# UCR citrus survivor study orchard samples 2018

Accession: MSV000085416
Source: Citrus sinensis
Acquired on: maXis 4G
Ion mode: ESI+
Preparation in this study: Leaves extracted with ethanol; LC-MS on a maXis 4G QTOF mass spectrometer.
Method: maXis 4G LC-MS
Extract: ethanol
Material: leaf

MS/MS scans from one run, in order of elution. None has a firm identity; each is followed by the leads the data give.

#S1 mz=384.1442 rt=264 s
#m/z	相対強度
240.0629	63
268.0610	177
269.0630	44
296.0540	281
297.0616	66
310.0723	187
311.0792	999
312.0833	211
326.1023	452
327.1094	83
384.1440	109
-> C21H22NO6+; most likely C21H21NO6 as [M+H]+. No structure assigned. Confidence 0.74.
Assigned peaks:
- 268.0610 C15H10NO4+
- 296.0540 C16H10NO5+ loss of C5H12O
- 310.0723 C17H12NO5+ loss of C4H10O
- 311.0792 C17H13NO5+•
- 326.1023 C18H16NO5+ loss of C3H6O
- 384.1440 precursor

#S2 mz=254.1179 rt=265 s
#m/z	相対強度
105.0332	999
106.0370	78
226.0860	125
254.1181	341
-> Ion formula C16H16NO2+; adduct and structure open. This scan alone may not settle the call. Confidence 0.97.
Assigned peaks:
- 105.0332 C7H5O+
- 226.0860 C14H12NO2+ loss of C2H4
- 254.1181 precursor

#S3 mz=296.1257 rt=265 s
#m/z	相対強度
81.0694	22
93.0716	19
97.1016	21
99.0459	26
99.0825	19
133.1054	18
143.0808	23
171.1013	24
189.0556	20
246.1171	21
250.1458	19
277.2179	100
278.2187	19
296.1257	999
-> Ion formula C16H19NNaO3+; adduct and structure open. Another ion of the same compound would help confirm this.

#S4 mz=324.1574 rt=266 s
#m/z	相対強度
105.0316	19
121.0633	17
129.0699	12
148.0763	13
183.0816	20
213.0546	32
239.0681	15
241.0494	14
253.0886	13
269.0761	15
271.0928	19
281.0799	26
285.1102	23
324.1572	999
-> Best ion formula, uncertain: C20H22NO3+. This scan alone may not settle the call.

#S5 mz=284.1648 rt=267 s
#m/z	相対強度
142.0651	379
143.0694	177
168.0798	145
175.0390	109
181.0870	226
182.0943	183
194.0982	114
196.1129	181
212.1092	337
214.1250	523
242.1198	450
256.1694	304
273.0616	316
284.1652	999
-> Best ion formula, uncertain: C18H22NO2+. This scan alone may not settle the call.

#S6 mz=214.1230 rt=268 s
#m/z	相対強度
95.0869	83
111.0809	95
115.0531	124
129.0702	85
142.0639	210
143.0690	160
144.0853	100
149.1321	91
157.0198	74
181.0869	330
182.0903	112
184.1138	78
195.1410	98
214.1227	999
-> Best ion formula, uncertain: C14H16NO+.

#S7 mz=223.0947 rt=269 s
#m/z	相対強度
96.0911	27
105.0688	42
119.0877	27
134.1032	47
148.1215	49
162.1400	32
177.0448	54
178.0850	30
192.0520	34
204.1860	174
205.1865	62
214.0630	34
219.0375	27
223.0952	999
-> Best ion formula, uncertain: C10H16NaO4+. Another ion of the same compound would help confirm this.

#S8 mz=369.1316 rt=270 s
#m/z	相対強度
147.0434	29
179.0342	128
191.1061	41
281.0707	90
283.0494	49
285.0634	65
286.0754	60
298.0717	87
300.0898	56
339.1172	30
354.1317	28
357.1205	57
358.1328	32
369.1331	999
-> Best ion formula, uncertain: C19H22NaO6+. This scan alone may not settle the call.
